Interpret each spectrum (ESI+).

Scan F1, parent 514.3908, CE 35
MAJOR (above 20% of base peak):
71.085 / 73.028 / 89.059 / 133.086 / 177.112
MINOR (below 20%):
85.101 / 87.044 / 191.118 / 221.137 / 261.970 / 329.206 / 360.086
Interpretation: Fragments with one fitting formula: 89.059 C4H9O2+, 87.044 C4H7O2+, 85.101 C6H13+, 73.028 C3H5O2+, 71.085 C5H11+. Possible markers: 89.059 (polyethylene glycol unit). The spectrum may be mixed. It comes off at 14.1 min.

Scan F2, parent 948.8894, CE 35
MAJOR (above 20% of base peak):
117.090 [C6H13O2+] / 133.086 / 151.075 [C9H11O2+] / 177.112 / 341.341 [C22H45O2+] / 385.369 [C27H47N+•] / 608.666 / 648.597 / 700.067 / 931.691
MINOR (below 20%):
95.085 [C7H11+] / 97.101 [C7H13+] / 136.001 / 150.875 / 181.033 / 238.174 / 316.856 / 656.262
Interpretation: Tentative composition C60H118NO6+. A better scan would help confirm this. The spectrum may be mixed. It comes off at 14.0 min.

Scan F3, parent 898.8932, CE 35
MAJOR (above 20% of base peak):
95.085 [C7H11+] / 97.101 [C7H13+] / 109.101 [C8H13+] / 123.116 [C9H15+] / 845.844 [C60H109O+ (2 H2O + NH3 lost)] / 863.856 [C60H111O2+ (H2O + NH3 lost)]
MINOR (below 20%):
93.070 [C7H9+] / 111.117 [C8H15+] / 120.920 / 121.101 [C9H13+] / 135.116 [C10H15+] / 149.132 [C11H17+] / 153.174 / 163.148 [C12H19+] / 467.365 / 748.604 / 817.855 / 825.346
Interpretation: Likely formula C60H112O3 ([M+NH4]+, ion C60H116NO3+). It comes off at 14.1 min.

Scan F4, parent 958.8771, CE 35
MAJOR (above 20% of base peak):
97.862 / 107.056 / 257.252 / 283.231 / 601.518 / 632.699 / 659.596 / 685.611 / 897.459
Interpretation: Tentative composition C61H116NO6+. It comes off at 14.0 min.

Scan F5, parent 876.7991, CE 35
MAJOR (above 20% of base peak):
165.091 [C10H13O2+] / 166.094 / 429.374 / 430.377
MINOR (below 20%):
95.085 / 133.086 / 137.096 / 163.111 / 177.112 / 179.106 / 205.122 / 247.861 / 429.403 / 482.280 / 577.518 [C37H69O4+] / 603.532 / 605.551 [C39H73O4+] / 859.629
Interpretation: Likely formula C55H102O6 ([M+NH4]+, ion C55H106NO6+). A better scan would help confirm this. The spectrum may be mixed. It comes off at 14.0 min.

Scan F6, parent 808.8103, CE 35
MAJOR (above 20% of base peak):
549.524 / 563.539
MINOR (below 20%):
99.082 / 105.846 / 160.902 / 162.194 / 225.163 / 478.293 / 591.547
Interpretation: Tentative composition C52H106NO4+. A better scan would help confirm this. Much of the strong signal is not assigned to this ion. It comes off at 14.0 min.

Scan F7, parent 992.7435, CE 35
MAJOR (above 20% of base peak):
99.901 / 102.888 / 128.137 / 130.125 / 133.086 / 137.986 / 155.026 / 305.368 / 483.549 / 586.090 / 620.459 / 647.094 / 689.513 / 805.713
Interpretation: Ion formula C50H106NO17+; adduct and structure open. A better scan would help confirm this. Much of the strong signal is not assigned to this ion. It comes off at 14.1 min.

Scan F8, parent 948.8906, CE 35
MAJOR (above 20% of base peak):
133.085 / 177.112 / 205.843 / 232.969 / 314.927 / 341.341 [C22H45O2+] / 487.451 [C33H59O2+] / 663.627 [C43H83O4+] / 888.564 / 931.689
MINOR (below 20%):
106.011 / 129.976
Interpretation: Tentative composition C60H118NO6+. The spectrum may be mixed. It comes off at 14.1 min.

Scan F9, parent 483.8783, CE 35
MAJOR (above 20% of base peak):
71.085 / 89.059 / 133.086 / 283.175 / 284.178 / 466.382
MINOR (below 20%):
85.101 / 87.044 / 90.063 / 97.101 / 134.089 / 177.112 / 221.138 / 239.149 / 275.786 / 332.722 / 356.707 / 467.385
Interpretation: Fragments with one fitting formula: 97.101 C7H13+, 89.059 C4H9O2+, 87.044 C4H7O2+, 85.101 C6H13+, 71.085 C5H11+. Possible markers: 89.059 (polyethylene glycol unit). The spectrum may be mixed. It comes off at 14.0 min.

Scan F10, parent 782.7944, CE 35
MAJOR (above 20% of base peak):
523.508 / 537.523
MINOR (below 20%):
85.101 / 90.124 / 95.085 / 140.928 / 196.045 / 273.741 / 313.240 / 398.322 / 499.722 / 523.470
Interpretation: Fragments with one fitting formula: 95.085 C7H11+, 85.101 C6H13+. It comes off at 14.0 min.

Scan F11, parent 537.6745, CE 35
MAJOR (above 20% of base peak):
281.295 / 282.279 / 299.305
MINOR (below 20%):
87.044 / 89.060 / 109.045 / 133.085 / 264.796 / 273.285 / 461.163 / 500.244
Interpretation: Fragments with one fitting formula: 89.060 C4H9O2+, 87.044 C4H7O2+. Possible markers: 89.060 (polyethylene glycol unit). The spectrum may be mixed. It comes off at 14.0 min.

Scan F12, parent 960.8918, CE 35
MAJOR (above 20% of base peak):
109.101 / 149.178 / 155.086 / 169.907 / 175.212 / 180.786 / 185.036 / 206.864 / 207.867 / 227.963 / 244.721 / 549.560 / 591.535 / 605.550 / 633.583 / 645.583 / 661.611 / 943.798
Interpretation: Tentative composition C61H118NO6+. Much of the strong signal is not assigned to this ion. It comes off at 14.1 min.

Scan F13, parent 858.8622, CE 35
MAJOR (above 20% of base peak):
95.085 [C7H11+] / 109.101 [C8H13+] / 111.116 [C8H15+] / 121.101 [C9H13+] / 123.117 [C9H15+] / 133.085 / 165.091 [C10H13O2+] / 177.112 / 267.759 / 429.372 [C29H49O2+] / 430.375 / 777.819 [C56H105+ (CH7NO3 lost)] / 805.815 [C57H105O+ (2 H2O + NH3 lost)] / 823.826 [C57H107O2+ (H2O + NH3 lost)]
MINOR (below 20%):
97.101 [C7H13+] / 125.061 / 168.219 / 213.933
Interpretation: Tentative composition C57H112NO3+. The spectrum may be mixed. It comes off at 14.0 min.

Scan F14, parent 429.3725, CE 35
MAJOR (above 20% of base peak):
165.091 [C10H13O2+] / 429.372 [precursor]
MINOR (below 20%):
163.112 [C11H15O+] / 177.091 [C11H13O2+] / 187.062 / 191.106 [C12H15O2+] / 216.199 / 220.060 / 276.168
Interpretation: Tentative composition C29H49O2+. It comes off at 14.0 min.

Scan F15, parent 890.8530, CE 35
MAJOR (above 20% of base peak):
589.553 [C39H73O3+] / 591.570 [C39H75O3+]
MINOR (below 20%):
95.886 / 109.956 / 113.027 / 174.123 / 180.052 / 195.883 / 251.026 / 276.235 / 306.946 / 333.936 / 380.438 / 822.824 [C53H108NO4+ (C4H4O lost)]
Interpretation: Tentative composition C57H112NO5+. Class: Glycerolipids. It comes off at 14.1 min.

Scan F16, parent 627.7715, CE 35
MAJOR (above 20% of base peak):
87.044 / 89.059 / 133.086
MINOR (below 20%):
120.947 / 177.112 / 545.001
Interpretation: Fragments with one fitting formula: 89.059 C4H9O2+, 87.044 C4H7O2+. Possible markers: 89.059 (polyethylene glycol unit). It comes off at 14.0 min.

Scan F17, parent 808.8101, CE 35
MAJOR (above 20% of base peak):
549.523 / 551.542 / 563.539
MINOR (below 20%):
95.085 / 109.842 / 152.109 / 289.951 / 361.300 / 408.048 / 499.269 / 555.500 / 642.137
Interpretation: Tentative composition C52H106NO4+. A better scan would help confirm this. Much of the strong signal is not assigned to this ion. It comes off at 14.1 min.

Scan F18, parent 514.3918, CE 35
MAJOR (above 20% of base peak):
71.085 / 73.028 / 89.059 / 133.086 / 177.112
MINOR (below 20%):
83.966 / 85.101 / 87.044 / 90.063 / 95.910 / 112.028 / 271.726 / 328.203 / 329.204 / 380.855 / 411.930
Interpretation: Fragments with one fitting formula: 89.059 C4H9O2+, 87.044 C4H7O2+, 85.101 C6H13+, 73.028 C3H5O2+, 71.085 C5H11+. Possible markers: 89.059 (polyethylene glycol unit). It comes off at 14.0 min.

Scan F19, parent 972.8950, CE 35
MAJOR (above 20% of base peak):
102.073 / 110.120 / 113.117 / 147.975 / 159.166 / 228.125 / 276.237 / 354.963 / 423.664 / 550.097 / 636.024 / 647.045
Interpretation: Ion formula C62H118NO6+; adduct and structure open. A better scan would help confirm this. Much of the strong signal is not assigned to this ion. It comes off at 14.0 min.

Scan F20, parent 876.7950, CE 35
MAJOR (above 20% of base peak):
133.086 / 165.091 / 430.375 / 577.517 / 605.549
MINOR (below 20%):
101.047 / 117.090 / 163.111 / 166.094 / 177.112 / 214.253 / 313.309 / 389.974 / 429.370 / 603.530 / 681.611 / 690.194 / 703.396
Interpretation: Tentative composition C55H104NO6+. It comes off at 14.1 min.

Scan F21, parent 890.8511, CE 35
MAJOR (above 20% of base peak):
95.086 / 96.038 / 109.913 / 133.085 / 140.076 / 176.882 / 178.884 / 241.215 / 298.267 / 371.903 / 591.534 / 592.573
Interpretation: Ion formula C57H112NO5+; adduct and structure open. A better scan would help confirm this. It comes off at 14.1 min.

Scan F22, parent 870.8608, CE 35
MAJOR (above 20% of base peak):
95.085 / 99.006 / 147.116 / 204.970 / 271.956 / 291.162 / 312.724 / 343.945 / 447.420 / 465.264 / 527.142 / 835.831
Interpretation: Ion formula C58H112NO3+; adduct and structure open. A better scan would help confirm this. It comes off at 14.0 min.

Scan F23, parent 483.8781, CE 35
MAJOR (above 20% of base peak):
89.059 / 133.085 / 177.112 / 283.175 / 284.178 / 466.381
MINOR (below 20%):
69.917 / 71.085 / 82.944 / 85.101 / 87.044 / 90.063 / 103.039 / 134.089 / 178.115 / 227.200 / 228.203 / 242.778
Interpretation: Fragments with one fitting formula: 103.039 C4H7O3+, 89.059 C4H9O2+, 87.044 C4H7O2+, 85.101 C6H13+, 71.085 C5H11+. Possible markers: 89.059 (polyethylene glycol unit). The spectrum may be mixed. It comes off at 14.1 min.

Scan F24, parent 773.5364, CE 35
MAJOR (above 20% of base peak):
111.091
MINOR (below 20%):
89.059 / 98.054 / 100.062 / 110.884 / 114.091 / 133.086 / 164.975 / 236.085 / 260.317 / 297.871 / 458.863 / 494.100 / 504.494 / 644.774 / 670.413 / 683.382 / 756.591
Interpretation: Fragments with one fitting formula: 111.091 C6H11N2+, 89.059 C4H9O2+. The spectrum may be mixed. It comes off at 14.0 min.

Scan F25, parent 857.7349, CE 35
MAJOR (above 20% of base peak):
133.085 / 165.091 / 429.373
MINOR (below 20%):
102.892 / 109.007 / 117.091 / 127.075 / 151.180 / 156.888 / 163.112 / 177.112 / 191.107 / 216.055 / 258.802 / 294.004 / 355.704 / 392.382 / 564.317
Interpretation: Possibly a dimer of the ion at 429.373. Fragments with one fitting formula: 165.091 C10H13O2+, 163.112 C11H15O+, 127.075 C7H11O2+, 117.091 C6H13O2+. The spectrum may be mixed. It comes off at 14.0 min.

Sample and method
Source: Homo sapiens
Instrument: Obitrap ID-X Tribrid
Run details: time: 219 days post-mortem; material: tibial bone; clinical group: deceased body donor; method: reversed-phase C18, positive ESI, lipidomics; decomposition stage: Skeletonised
Dataset: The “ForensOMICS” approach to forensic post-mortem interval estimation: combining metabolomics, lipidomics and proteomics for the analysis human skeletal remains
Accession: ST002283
